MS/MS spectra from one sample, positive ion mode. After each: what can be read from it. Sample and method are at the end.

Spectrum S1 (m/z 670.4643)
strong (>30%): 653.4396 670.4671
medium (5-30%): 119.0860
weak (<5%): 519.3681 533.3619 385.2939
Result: C40H64NO7+; most likely C40H60O7 as [M+NH4]+. No structure assigned. RT = 329 s.
Annotated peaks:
  119.0860 = C9H11+
  519.3681 = C31H51O6+
  653.4396 = C40H61O7+ (loss of NH3)
  670.4671 = C40H64NO7+ precursor
Structure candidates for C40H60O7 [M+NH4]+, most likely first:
  30% CCCCCCCCCCCCCCCCCC(=O)OCC(O)C1OC(c2ccc(C)cc2)OC2COC(c3ccc(C)cc3)OC21
  3% CCCCCCCCCCCCCCCCCC(=O)OCC(O)C1OC(c2ccc(C)c(C)c2)OC2COC(c3ccccc3)OC21 (in silico)
  3% CCCCCCCCCCCCCCCC(=O)OCC(O)C1OC(c2ccc(CC)cc2)OC2COC(c3ccc(CC)cc3)OC21 (in silico)
  64% other

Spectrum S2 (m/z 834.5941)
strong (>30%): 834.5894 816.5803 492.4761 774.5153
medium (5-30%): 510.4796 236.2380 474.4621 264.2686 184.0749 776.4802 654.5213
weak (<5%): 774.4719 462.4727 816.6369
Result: A weak lead: Hex2Cer 32:1;O2, C44H83NO13, [M+H]+. RT = 316 s.
Annotated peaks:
  184.0749 = C12H10NO+
  236.2380 = C16H30N+
  264.2686 = C18H34N+
  492.4761 = C32H62NO2+
  774.5153 = C41H74O13+•
  816.5803 = C44H82NO12+ (loss of H2O)
  834.5894 = C44H84NO13+ precursor

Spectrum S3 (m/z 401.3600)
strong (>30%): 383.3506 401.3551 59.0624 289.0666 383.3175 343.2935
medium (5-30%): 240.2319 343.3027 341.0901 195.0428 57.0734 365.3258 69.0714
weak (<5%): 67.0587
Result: Best ion formula, uncertain: C24H49O4+. A better scan would help confirm this. RT = 310 s

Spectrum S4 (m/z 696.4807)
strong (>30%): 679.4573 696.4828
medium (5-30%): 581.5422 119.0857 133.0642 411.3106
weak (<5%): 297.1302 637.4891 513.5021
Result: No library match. Formula: undetermined. Mass differences fit NH3 to 679.4573. By mass alone: 119.0857 C9H11+. RT = 338 s

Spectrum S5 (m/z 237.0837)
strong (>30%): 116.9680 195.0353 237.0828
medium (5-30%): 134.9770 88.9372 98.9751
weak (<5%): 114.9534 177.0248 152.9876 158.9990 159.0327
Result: Probably not a sample metabolite as such: calcium adduct ion, CaC8H21O3S+. RT = 302 s

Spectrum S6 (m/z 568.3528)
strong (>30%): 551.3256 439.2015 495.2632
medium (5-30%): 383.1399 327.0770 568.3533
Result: C34H51NO4P+; most likely C34H47O4P as [M+NH4]+. No structure assigned. RT = 346 s.
Annotated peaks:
  327.0770 = C18H16O4P+
  383.1399 = C22H24O4P+
  439.2015 = C26H32O4P+
  495.2632 = C30H40O4P+ (loss of C4H11N)
  551.3256 = C34H48O4P+ (loss of NH3)
  568.3533 = C34H51NO4P+ precursor
Structure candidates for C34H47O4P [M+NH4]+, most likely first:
  22% bis(2,4-ditert-butylphenyl) phenyl phosphate, CC(C)(C)c1ccc(OP(=O)(Oc2ccccc2)Oc2ccc(C(C)(C)C)cc2C(C)(C)C)c(C(C)(C)C)c1
  12% CC(C)(C)c1ccc(OP(=O)(Oc2ccc(C(C)(C)C)cc2)Oc2ccc(C(C)(C)C)cc2C(C)(C)C)cc1 (in silico)
  66% other

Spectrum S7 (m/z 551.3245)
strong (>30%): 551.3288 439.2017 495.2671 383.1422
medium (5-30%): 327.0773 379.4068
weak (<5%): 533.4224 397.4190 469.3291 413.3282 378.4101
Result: Tentatively bis(2,4-ditert-butylphenyl) phenyl phosphate, CC(C)(C)c1ccc(OP(=O)(Oc2ccccc2)Oc2ccc(C(C)(C)C)cc2C(C)(C)C)c(C(C)(C)C)c1 (C34H47O4P, [M+H]+). RT = 345 s.
Annotated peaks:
  327.0773 = C18H16O4P+
  383.1422 = C22H24O4P+
  439.2017 = C26H32O4P+
  495.2671 = C30H40O4P+ (loss of C4H8)
  551.3288 = C34H48O4P+ precursor
Structure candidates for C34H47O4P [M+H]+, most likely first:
  55% bis(2,4-ditert-butylphenyl) phenyl phosphate, CC(C)(C)c1ccc(OP(=O)(Oc2ccccc2)Oc2ccc(C(C)(C)C)cc2C(C)(C)C)c(C(C)(C)C)c1
  45% other

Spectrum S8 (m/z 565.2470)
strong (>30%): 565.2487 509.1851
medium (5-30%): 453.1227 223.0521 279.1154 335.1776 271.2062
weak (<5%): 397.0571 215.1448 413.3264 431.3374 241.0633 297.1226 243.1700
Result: Best ion formula, uncertain: C29H43O7P2+. RT = 289 s.
Annotated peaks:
  215.1448 = C15H19O+
  223.0521 = C11H12O3P+
  271.2062 = C19H27O+
  453.1227 = C21H27O7P2+
  509.1851 = C25H35O7P2+ (loss of C4H8)
  565.2487 = C29H43O7P2+ precursor

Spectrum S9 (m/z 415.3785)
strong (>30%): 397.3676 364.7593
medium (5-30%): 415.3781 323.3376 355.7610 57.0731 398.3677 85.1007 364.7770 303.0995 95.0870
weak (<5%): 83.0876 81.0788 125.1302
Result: A weak lead: MG 22:0, C25H50O4, [M+H]+. A better scan would help confirm this. RT = 338 s.
Annotated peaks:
  85.1007 = C6H13+
  397.3676 = C25H49O3+ (loss of H2O)
  415.3781 = C25H51O4+ precursor

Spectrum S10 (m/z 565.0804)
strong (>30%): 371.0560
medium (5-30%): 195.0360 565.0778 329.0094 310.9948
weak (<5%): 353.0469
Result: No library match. Ranked ion formulas (unconfirmed): C16H27N2O16P2+ 0.12. RT = 326 s

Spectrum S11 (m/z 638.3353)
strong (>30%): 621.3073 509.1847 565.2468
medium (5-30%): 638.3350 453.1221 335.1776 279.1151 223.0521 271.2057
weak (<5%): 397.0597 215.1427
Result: Best ion formula, uncertain: C33H54NO7P2+. RT = 285 s.
Annotated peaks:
  223.0521 = C11H12O3P+
  271.2057 = C19H27O+
  453.1221 = C21H27O7P2+
  509.1847 = C25H35O7P2+
  565.2468 = C29H43O7P2+ (loss of C4H11N)
  621.3073 = C33H51O7P2+ (loss of NH3)
  638.3350 = C33H54NO7P2+ precursor
Structure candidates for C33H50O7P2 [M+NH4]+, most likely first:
  39% CC(C)(C)c1ccc(OP2OCC3(CO2)COP(=O)(Oc2ccc(C(C)(C)C)cc2C(C)(C)C)OC3)c(C(C)(C)C)c1
  61% other

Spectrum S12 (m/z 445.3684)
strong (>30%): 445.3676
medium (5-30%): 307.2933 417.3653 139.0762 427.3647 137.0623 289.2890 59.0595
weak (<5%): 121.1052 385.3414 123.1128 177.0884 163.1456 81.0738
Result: Composition C29H49O3+; not identified further. A better scan would help confirm this. RT = 311 s

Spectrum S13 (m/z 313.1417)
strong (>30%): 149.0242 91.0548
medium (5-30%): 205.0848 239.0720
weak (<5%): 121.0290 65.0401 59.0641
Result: [M+H]+ of C19H20O4; probably Benzyl butyl phthalate, CCCCOC(=O)c1ccccc1C(=O)OCc1ccccc1 or a near isomer. Class: Benzene and substituted derivatives. RT = 305 s.
Annotated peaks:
  91.0548 = C7H7+
  149.0242 = C8H5O3+
  205.0848 = C12H13O3+
  239.0720 = C15H11O3+ (loss of C4H10O)
Structure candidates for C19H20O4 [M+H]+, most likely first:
  46% Benzyl butyl phthalate, CCCCOC(=O)c1ccccc1C(=O)OCc1ccccc1
  54% other

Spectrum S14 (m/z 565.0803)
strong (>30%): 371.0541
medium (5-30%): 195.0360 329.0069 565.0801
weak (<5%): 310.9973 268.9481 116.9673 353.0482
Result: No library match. Ranked ion formulas (unconfirmed): C27H22N2O8PS+ 0.08. RT = 348 s

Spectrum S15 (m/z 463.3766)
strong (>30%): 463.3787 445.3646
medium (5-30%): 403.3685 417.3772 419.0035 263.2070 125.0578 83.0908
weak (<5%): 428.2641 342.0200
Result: Best ion formula, uncertain: C29H51O4+. A better scan would help confirm this. RT = 303 s

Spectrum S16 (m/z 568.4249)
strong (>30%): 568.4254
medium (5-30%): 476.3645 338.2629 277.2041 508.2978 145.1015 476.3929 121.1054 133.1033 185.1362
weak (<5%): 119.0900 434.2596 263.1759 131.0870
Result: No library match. Formula: undetermined. By mass alone: 145.1015 C11H13+. RT = 285 s

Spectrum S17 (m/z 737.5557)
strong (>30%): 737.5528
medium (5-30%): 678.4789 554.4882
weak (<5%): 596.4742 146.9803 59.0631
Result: C40H79N2NaO6P+; most likely C40H79N2O6P as [M+Na]+. No structure assigned. RT = 349 s.
Annotated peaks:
  678.4789 = C37H70NNaO6P+ (loss of C3H9N)
  737.5528 = C40H79N2NaO6P+ precursor

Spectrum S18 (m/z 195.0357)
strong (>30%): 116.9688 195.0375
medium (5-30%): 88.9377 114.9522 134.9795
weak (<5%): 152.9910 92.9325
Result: Likely inorganic or metal-containing ion. RT = 302 s

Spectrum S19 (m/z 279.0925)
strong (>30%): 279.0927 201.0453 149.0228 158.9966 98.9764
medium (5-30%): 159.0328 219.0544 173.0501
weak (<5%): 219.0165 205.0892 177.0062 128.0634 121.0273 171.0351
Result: Triphenylphosphine oxide, O=P(c1ccccc1)(c1ccccc1)c1ccccc1 or a close isomer (C18H15OP, [M+H]+). RT = 310 s

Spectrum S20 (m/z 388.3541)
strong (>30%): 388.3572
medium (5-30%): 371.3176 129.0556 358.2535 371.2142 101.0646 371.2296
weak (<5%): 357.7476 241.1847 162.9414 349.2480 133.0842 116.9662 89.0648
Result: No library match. Formula: undetermined. By mass alone: 129.0556 C6H9O3+. RT = 313 s

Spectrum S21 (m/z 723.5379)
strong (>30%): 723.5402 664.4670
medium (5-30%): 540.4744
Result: A weak lead: SM 34:2;O2, C39H77N2O6P, [M+Na]+. RT = 324 s.
Annotated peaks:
  664.4670 = C36H68NNaO6P+ (loss of C3H9N)
  723.5402 = C39H77N2NaO6P+ precursor

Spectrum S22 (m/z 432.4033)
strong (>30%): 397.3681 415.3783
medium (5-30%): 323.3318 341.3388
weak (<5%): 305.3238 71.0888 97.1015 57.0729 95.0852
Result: A weak lead: MG 22:0, C25H50O4, [M+NH4]+. RT = 338 s.
Annotated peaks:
  323.3318 = C22H43O+
  397.3681 = C25H49O3+ (loss of H2O + NH3)
  415.3783 = C25H51O4+ (loss of NH3)

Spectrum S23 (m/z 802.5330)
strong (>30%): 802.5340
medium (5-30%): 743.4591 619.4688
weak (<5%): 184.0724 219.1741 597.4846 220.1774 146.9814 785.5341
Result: Probably PC 36:5, C44H78NO8P, as [M+Na]+. RT = 342 s.
Annotated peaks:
  146.9814 = C2H5NaO4P+
  219.1741 = C15H23O+
  743.4591 = C41H69NaO8P+ (loss of C3H9N)
  802.5340 = C44H78NNaO8P+ precursor

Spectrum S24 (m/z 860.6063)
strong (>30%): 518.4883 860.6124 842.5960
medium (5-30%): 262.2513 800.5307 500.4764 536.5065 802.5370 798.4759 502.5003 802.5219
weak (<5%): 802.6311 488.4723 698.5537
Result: Composition C46H86NO13+; not identified further. RT = 327 s.
Annotated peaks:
  262.2513 = C18H32N+
  502.5003 = C34H64NO+
  536.5065 = C34H66NO3+
  698.5537 = C40H76NO8+
  800.5307 = C43H76O13+•
  802.5370 = C42H76NO13+ (loss of C4H10)
  842.5960 = C46H84NO12+ (loss of H2O)
  860.6124 = C46H86NO13+ precursor

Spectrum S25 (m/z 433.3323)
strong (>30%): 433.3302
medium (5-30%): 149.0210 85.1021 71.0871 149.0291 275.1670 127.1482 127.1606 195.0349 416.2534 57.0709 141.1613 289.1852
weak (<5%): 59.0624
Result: Composition C27H45O4+; not identified further. A better scan would help confirm this. RT = 311 s

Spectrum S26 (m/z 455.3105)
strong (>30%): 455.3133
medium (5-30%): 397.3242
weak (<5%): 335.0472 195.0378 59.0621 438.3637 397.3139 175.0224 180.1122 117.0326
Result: Best ion formula, uncertain: C27H44NaO4+. Another ion of the same compound would help confirm this. RT = 313 s

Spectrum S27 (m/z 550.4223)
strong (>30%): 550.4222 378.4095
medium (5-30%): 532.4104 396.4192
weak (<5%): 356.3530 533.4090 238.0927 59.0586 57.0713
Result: C29H61NO6P+; most likely C29H60NO6P as [M+H]+. No structure assigned. RT = 348 s.
Annotated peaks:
  356.3530 = C22H46NO2+
  378.4095 = C26H52N+
  396.4192 = C26H54NO+
  532.4104 = C29H59NO5P+ (loss of H2O)
  550.4222 = C29H61NO6P+ precursor

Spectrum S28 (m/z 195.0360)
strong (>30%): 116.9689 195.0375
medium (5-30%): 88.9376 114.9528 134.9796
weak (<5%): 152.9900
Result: Likely inorganic or metal-containing ion. RT = 350 s

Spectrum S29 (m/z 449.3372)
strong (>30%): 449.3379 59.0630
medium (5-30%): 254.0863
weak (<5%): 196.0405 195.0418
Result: Best ion formula, uncertain: C29H46NaO2+. Another ion of the same compound would help confirm this. RT = 311 s

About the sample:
Organism or sample type: Homo sapiens
Method: positive mode QTOF
Material: fasted plasma
Clinical group: bipolar disorder (type I)
Data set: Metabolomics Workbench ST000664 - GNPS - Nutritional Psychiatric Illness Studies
Keywords: Metabolomics Workbench, ST000664, MS analysis
